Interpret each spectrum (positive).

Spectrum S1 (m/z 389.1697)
above 25% of base peak: m/z 329.1488 [C14H27NaO5P+ loss of C2H4O2], 389.1715 [C16H31NaO7P+ precursor]
5-25%: m/z 81.0702 [C6H9+], 95.0856 [C7H11+], 97.0651 [C6H9O+], 99.0443 [C5H7O2+], 107.0855 [C8H11+], 109.1011 [C8H13+], 121.0655 [C8H9O+], 135.0208, 149.0961 [C10H13O+], 163.0756 [C10H11O2+], 197.0791 [C8H14NaO4+], 333.1092
-> Ion C16H31NaO7P+, likely [M+Na]+ of C16H31O7P; structure open. This scan alone may not settle the call. Estimated probability 0.85. Retention time: 4.5 min.

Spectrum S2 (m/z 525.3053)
above 25% of base peak: m/z 55.0547 [C4H7+], 83.0857 [C6H11+], 97.1013 [C7H13+], 107.0856 [C8H11+], 111.0805 [C7H11O+], 125.0962 [C8H13O+], 139.0754 [C8H11O2+], 153.0910 [C9H13O2+], 175.0966 [C8H15O4+], 189.1124 [C9H17O4+], 227.1283 [C12H19O4+], 525.3084 [C28H45O9+ precursor]
5-25%: m/z 67.0546 [C5H7+], 171.1021 [C9H15O3+]
-> Tentative composition C28H45O9+. Another ion of the same compound would help confirm this. Estimated probability 0.71. Retention time: 4.5 min.

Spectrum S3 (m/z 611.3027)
above 25% of base peak: m/z 125.0961 [C8H13O+], 197.0786 [C8H14NaO4+], 211.0941 [C9H16NaO4+], 227.1280 [C12H19O4+], 423.1988 [C20H32NaO8+], 611.3035 [C29H48NaO12+ precursor]
5-25%: m/z 83.0857 [C6H11+], 97.1012 [C7H13+], 111.0804 [C7H11O+], 175.0966 [C8H15O4+], 189.1123 [C9H17O4+], 213.1123 [C11H17O4+], 437.2143 [C21H34NaO8+]
below 5%: m/z 107.0854 [C8H11+]
-> Tentative composition C29H48NaO12+. Retention time: 4.6 min.

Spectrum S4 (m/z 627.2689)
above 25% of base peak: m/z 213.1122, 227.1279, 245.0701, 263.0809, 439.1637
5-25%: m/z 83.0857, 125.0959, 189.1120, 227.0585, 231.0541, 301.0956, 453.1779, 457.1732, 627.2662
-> Fragments with one fitting formula: 125.0959 C8H13O+, 83.0857 C6H11+. No formula scored well. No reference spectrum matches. Retention time: 4.6 min.

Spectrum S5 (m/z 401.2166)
above 25% of base peak: m/z 55.0547 [C4H7+], 83.0857 [C6H11+], 97.1013 [C7H13+], 111.0805 [C7H11O+], 125.0962 [C8H13O+], 175.0966 [C8H15O4+], 189.1122 [C9H17O4+], 213.1122 [C11H17O4+], 227.1280 [C12H19O4+], 401.2189 [C20H33O8+ precursor]
5-25%: m/z 69.0702 [C5H9+], 107.0856 [C8H11+], 129.0912 [C7H13O2+], 157.0860 [C8H13O3+]
-> Tentative composition C20H33O8+. Estimated probability 0.70. Retention time: 4.6 min.

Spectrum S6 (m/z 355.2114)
above 25% of base peak: m/z 55.0548 [C4H7+], 81.0701 [C6H9+], 83.0856 [C6H11+], 95.0858 [C7H11+], 97.1010 [C7H13+], 107.0856 [C8H11+], 111.0805 [C7H11O+], 125.0959 [C8H13O+], 159.1166 [C12H15+], 175.0968 [C8H15O4+], 189.1121 [C9H17O4+], 337.2533, 355.2098 [C19H31O6+ precursor]
5-25%: m/z 147.1172 [C11H15+]
-> Tentative composition C19H31O6+. Estimated probability 0.88. Retention time: 4.5 min.

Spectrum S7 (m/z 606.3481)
above 25% of base peak: m/z 83.0857 [C6H11+], 97.1012 [C7H13+], 125.0962 [C8H13O+], 175.0967 [C8H15O4+], 189.1122 [C9H17O4+], 213.1122 [C11H17O4+], 227.1280 [C12H19O4+], 383.2070 [C20H31O7+], 401.2171 [C20H33O8+], 415.2329 [C21H35O8+]
5-25%: m/z 111.0806 [C7H11O+], 153.0911 [C9H13O2+], 245.1380 [C12H21O5+], 397.2228 [C21H33O7+]
-> Tentative composition C29H52NO12+. Retention time: 4.6 min.

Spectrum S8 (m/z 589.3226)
above 25% of base peak: m/z 83.0857 [C6H11+], 97.1012 [C7H13+], 125.0961 [C8H13O+], 175.0967 [C8H15O4+], 189.1123 [C9H17O4+], 213.1122 [C11H17O4+], 227.1280 [C12H19O4+], 383.2066 [C20H31O7+], 401.2168 [C20H33O8+]
5-25%: m/z 111.0805 [C7H11O+], 153.0911 [C9H13O2+], 157.0860 [C8H13O3+], 397.2236 [C21H33O7+], 415.2333 [C21H35O8+]
-> Tentative composition C29H49O12+. Retention time: 4.6 min.

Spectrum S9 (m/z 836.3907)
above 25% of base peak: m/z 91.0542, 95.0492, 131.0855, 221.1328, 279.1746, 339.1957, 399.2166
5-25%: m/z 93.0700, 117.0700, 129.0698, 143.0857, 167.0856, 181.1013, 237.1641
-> Fragments with one fitting formula: 143.0857 C11H11+, 131.0855 C10H11+, 129.0698 C10H9+, 117.0700 C9H9+, 95.0492 C6H7O+, 93.0700 C7H9+, 91.0542 C7H7+. No formula scored well. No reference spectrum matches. Retention time: 4.6 min.

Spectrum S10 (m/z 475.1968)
above 25% of base peak: m/z 59.0497 [C3H7O+], 149.0598 [C9H9O2+]
5-25%: m/z 79.0545 [C6H7+], 105.0336 [C7H5O+], 117.0911 [C6H13O2+], 149.0240 [C8H5O3+], 161.0364, 163.0754 [C10H11O2+], 193.0859 [C11H13O3+], 223.0947, 355.1645, 415.1853, 429.3362
below 5%: m/z 89.0598 [C4H9O2+]
-> Ion C25H31O9+, likely [M+H]+ of C25H30O9; structure open. Class: Benzene and substituted derivatives. This scan alone may not settle the call. Estimated probability 0.74. Retention time: 4.6 min.

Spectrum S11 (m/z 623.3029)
above 25% of base peak: m/z 125.0962 [C8H13O+], 209.0786 [C9H14NaO4+], 211.0945 [C9H16NaO4+], 227.1279 [C12H19O4+], 435.1979 [C21H32NaO8+], 437.2146 [C21H34NaO8+], 623.3037 [C30H48NaO12+ precursor]
5-25%: m/z 79.0544 [C6H7+], 83.0856 [C6H11+], 95.0855 [C7H11+], 97.1012 [C7H13+], 107.0856 [C8H11+], 123.0801 [C8H11O+], 189.1120 [C9H17O4+]
-> Tentative composition C30H48NaO12+. Estimated probability 0.58. Retention time: 4.6 min.

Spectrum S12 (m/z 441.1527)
above 25% of base peak: m/z 71.0859 [C5H11+], 99.0805 [C6H11O+], 123.0442 [C7H7O2+], 163.0390 [C9H7O3+], 289.1072 [C16H17O5+], 441.1523 [C22H26NaO8+ precursor]
5-25%: m/z 81.0700 [C6H9+], 107.0856 [C8H11+], 109.1012 [C8H13+], 125.0962 [C8H13O+], 147.0441 [C9H7O2+], 163.0754 [C10H11O2+], 165.0544 [C9H9O3+], 165.0910 [C10H13O2+]
-> Ion C22H26NaO8+, likely [M+Na]+ of C22H26O8; structure open. This scan alone may not settle the call. Estimated probability 0.80. Retention time: 4.5 min.

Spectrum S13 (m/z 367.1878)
above 25% of base peak: m/z 135.0206 [C4H8O3P+]
5-25%: m/z 153.0312 [C4H10O4P+], 191.0832 [C8H16O3P+], 195.0417 [C6H12O5P+], 247.1459 [C12H24O3P+], 251.1046 [C10H20O5P+], 307.1660
below 5%: m/z 71.0494, 180.9896 [C4H6O6P+]
-> Ion C16H32O7P+, likely [M+H]+ of C16H31O7P; structure open. Another ion of the same compound would help confirm this. Estimated probability 0.85. Retention time: 4.5 min.

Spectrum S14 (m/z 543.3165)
above 25% of base peak: m/z 55.0548 [C4H7+], 83.0858 [C6H11+], 97.1013 [C7H13+], 111.0805 [C7H11O+], 125.0962 [C8H13O+], 175.0967 [C8H15O4+], 189.1122 [C9H17O4+], 227.1279 [C12H19O4+], 543.3184 [C28H47O10+ precursor]
5-25%: m/z 107.0857 [C8H11+], 129.0910 [C7H13O2+], 139.0754 [C8H11O2+], 213.1123 [C11H17O4+], 355.2115 [C19H31O6+]
-> Tentative composition C28H47O10+. This scan alone may not settle the call. Estimated probability 0.86. Retention time: 4.5 min.

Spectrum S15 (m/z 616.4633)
above 25% of base peak: m/z 59.0497 [C3H7O+], 117.0910 [C6H13O2+]
5-25%: m/z 57.0340 [C3H5O+], 175.1331 [C9H19O3+]
below 5%: m/z 115.0755 [C6H11O2+], 233.1746
-> [M+NH4]+ of C30H62O11, probably PPG (10), CC(O)COC(C)COC(C)COC(C)COC(C)COC(C)COC(C)COC(C)COC(C)COC(C)CO. Class: Organooxygen compounds. Estimated probability 0.81. Retention time: 4.5 min.
Candidates for C30H62O11 [M+NH4]+, with the chance of each: PPG (10), CC(O)COC(C)COC(C)COC(C)COC(C)COC(C)COC(C)COC(C)COC(C)COC(C)CO, p=0.81 | CC(O)COC(C)COC(C)COC(C)COC(C)COCC(C)OCC(C)OCC(C)OCC(C)OCC(C)O, p=0.06 | something else, p=0.13

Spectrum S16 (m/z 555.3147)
above 25% of base peak: m/z 125.0960 [C8H13O+], 227.1283 [C12H19O4+], 555.3132 [C27H48NaO10+ precursor]
5-25%: m/z 59.0498 [C3H7O+], 67.0545 [C5H7+], 83.0857 [C6H11+], 93.0700 [C7H9+], 95.0857 [C7H11+], 97.1014 [C7H13+], 107.0854 [C8H11+], 189.1122 [C9H17O4+], 245.1364 [C10H22NaO5+], 367.2080, 395.2034 [C19H32NaO7+]
-> Tentative composition C27H48NaO10+. Retention time: 4.4 min.

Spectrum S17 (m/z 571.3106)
above 25% of base peak: m/z 83.0857 [C6H11+], 97.1012 [C7H13+], 111.0804 [C7H11O+], 125.0961 [C8H13O+], 153.0911 [C9H13O2+], 175.0965 [C8H15O4+], 189.1122 [C9H17O4+], 213.1120 [C11H17O4+], 227.1280 [C12H19O4+], 383.2062 [C20H31O7+]
5-25%: m/z 55.0547 [C4H7+], 107.0855 [C8H11+], 139.0753 [C8H11O2+], 245.1386 [C12H21O5+]
-> Ion C29H47O11+, likely [M+H]+ of C29H46O11; structure open. Estimated probability 0.76. Retention time: 4.6 min.

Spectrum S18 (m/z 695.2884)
above 25% of base peak: m/z 67.0546 [C5H7+], 91.0543 [C7H7+], 117.0698 [C9H9+], 129.0698 [C10H9+], 131.0855 [C10H11+], 141.0697 [C11H9+], 143.0858 [C11H11+], 155.0856 [C12H11+], 169.1013 [C13H13+], 195.1172 [C15H15+], 253.1589 [C18H21O+], 635.2673 [C30H44NaO13+ loss of C2H4O2], 695.2882 [C32H48NaO15+ precursor]
5-25%: m/z 105.0699 [C8H9+]
-> Ion C32H48NaO15+, likely [M+Na]+ of C32H48O15; structure open. Another ion of the same compound would help confirm this. Estimated probability 0.76. Retention time: 4.4 min.

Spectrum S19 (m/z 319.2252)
above 25% of base peak: m/z 319.2254 [C18H32NaO3+ precursor]
5-25%: m/z 71.0860 [C5H11+], 81.0700 [C6H9+], 93.0699 [C7H9+], 95.0857 [C7H11+], 105.0698 [C8H9+], 107.0853 [C8H11+], 109.0648 [C7H9O+], 119.0855 [C9H11+], 121.1016 [C9H13+], 133.1013 [C10H13+], 149.0966 [C10H13O+], 301.1786, 301.2165
-> Tentative composition C18H32NaO3+. Another ion of the same compound would help confirm this. Estimated probability 0.84. Retention time: 4.5 min.

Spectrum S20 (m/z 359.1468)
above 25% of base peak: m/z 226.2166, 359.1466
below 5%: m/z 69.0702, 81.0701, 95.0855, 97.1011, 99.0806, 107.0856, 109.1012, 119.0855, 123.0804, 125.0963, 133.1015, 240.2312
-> Ion C18H24NaO6+, likely [M+Na]+ of C18H24O6; structure open. Retention time: 4.4 min.

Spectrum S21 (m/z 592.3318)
above 25% of base peak: m/z 97.1013 [C7H13+], 125.0961 [C8H13O+], 189.1122 [C9H17O4+], 227.1279 [C12H19O4+], 387.2016 [C19H31O8+]
5-25%: m/z 83.0858 [C6H11+], 143.0702 [C7H11O3+], 199.0965 [C10H15O4+], 213.1127 [C11H17O4+], 245.1382 [C12H21O5+], 369.1910 [C19H29O7+], 397.2215 [C21H33O7+], 401.2168 [C20H33O8+], 415.2330 [C21H35O8+]
-> Tentative composition C28H50NO12+. Retention time: 4.4 min.

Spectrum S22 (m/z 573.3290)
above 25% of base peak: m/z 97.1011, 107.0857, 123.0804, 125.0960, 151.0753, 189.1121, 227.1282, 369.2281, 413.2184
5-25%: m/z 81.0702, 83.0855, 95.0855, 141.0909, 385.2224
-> Candidate ion formulas, none certain: C30H45N4O7+, score 0.57. Top candidate: [M+H]+ of C30H44N4O7. Under C30H45N4O7+: fragments: 413.2184 C22H29N4O4+, 385.2224 C20H33O7+, 227.1282 C12H19O4+, 189.1121 C9H17O4+, 151.0753 C9H11O2+, 141.0909 C8H13O2+, 125.0960 C8H13O+, 123.0804 C8H11O+, 107.0857 C8H11+, 97.1011 C7H13+, 95.0855 C7H11+, 83.0855 C6H11+, 81.0702 C6H9+. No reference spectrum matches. Retention time: 4.5 min.

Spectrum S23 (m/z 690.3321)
above 25% of base peak: m/z 95.0492 [C6H7O+], 169.1012 [C13H13+], 253.1589 [C18H21O+], 313.1799 [C20H25O3+]
5-25%: m/z 67.0547 [C5H7+], 91.0544 [C7H7+], 117.0698 [C9H9+], 129.0697 [C10H9+], 131.0856 [C10H11+], 143.0857 [C11H11+], 155.0857 [C12H11+], 167.0855 [C13H11+], 195.1170 [C15H15+], 211.1486 [C16H19+]
-> Ion C32H52NO15+, likely [M+NH4]+ of C32H48O15; structure open. Estimated probability 0.82. Retention time: 4.4 min.

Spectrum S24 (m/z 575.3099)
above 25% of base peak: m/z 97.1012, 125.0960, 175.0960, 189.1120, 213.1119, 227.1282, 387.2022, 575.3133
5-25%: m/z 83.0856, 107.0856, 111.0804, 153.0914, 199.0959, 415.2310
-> Fragments with one fitting formula: 153.0914 C9H13O2+, 125.0960 C8H13O+, 111.0804 C7H11O+, 107.0856 C8H11+, 97.1012 C7H13+, 83.0856 C6H11+. No formula scored well. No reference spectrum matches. Retention time: 4.4 min.

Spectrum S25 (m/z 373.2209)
above 25% of base peak: m/z 55.0548 [C4H7+], 83.0857 [C6H11+], 97.1013 [C7H13+], 111.0805 [C7H11O+], 125.0962 [C8H13O+], 175.0968 [C8H15O4+], 189.1122 [C9H17O4+], 355.2635
5-25%: m/z 69.0702 [C5H9+], 79.0545 [C6H7+], 93.0699 [C7H9+], 107.0857 [C8H11+], 129.0909 [C7H13O2+], 245.1380 [C12H21O5+]
-> Tentative composition C19H33O7+. This scan alone may not settle the call. Estimated probability 0.76. Retention time: 4.5 min.

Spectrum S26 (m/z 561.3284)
above 25% of base peak: m/z 83.0857 [C6H11+], 97.1013 [C7H13+], 111.0805 [C7H11O+], 125.0962 [C8H13O+], 175.0965 [C8H15O4+], 189.1123 [C9H17O4+], 213.1124 [C11H17O4+], 227.1280 [C12H19O4+], 245.1384 [C12H21O5+], 355.2118 [C19H31O6+], 373.2227 [C19H33O7+]
5-25%: m/z 55.0547 [C4H7+], 387.2384 [C20H35O7+], 401.2174 [C20H33O8+]
-> Tentative composition C28H49O11+. Retention time: 4.5 min.

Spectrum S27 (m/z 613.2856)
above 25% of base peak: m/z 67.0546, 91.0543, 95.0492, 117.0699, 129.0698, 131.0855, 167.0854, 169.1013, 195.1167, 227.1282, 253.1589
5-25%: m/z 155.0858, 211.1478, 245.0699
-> Candidate ion formulas, none certain: C30H45O13+, score 0.85. Top candidate: [M+H]+ of C30H44O13. Under C30H45O13+: fragment formulas: 253.1589 C18H21O+, 227.1282 C12H19O4+, 211.1478 C16H19+, 195.1167 C15H15+, 169.1013 C13H13+, 167.0854 C13H11+, 155.0858 C12H11+, 131.0855 C10H11+, 129.0698 C10H9+, 117.0699 C9H9+, 95.0492 C6H7O+, 91.0543 C7H7+, 67.0546 C5H7+. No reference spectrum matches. Retention time: 4.4 min.

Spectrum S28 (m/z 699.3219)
above 25% of base peak: m/z 91.0544 [C7H7+], 95.0492 [C6H7O+], 117.0699 [C9H9+], 131.0856 [C10H11+], 221.1328 [C17H17+], 279.1744 [C20H23O+], 339.1952 [C22H27O3+]
5-25%: m/z 79.0544 [C6H7+], 93.0697 [C7H9+], 129.0699 [C10H9+], 155.0855 [C12H11+], 167.0857 [C13H11+], 169.1012 [C13H13+], 195.1169 [C15H15+]
-> Tentative composition C34H51O15+. Estimated probability 0.78. Retention time: 4.6 min.

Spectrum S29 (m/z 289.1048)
above 25% of base peak: m/z 289.1046 [C14H18NaO5+ precursor]
5-25%: m/z 119.0857 [C9H11+], 243.1746
below 5%: m/z 71.0858 [C5H11+], 79.0545 [C6H7+], 81.0702 [C6H9+], 95.0856 [C7H11+], 99.0805 [C6H11O+], 107.0857 [C8H11+], 116.0706, 131.0854 [C10H11+], 133.1013 [C10H13+], 135.0805 [C9H11O+], 191.1070 [C12H15O2+ loss of C2H3NaO3]
-> Ion C14H18NaO5+, likely [M+Na]+ of C14H18O5; structure open. Estimated probability 0.87. Retention time: 4.5 min.

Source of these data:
Sample origin: Homo sapiens
Acquired on: Q Exactive
Sample: material: feces swab; method: C18 reverse phase, positive ESI, Q Exactive; clinical group: Staphylococcus aureus device infection; time: day 32; extract: ethanol-water (9:1); treatment: bacteriophage therapy with antibiotics
Study: Bacteriophage
Tags: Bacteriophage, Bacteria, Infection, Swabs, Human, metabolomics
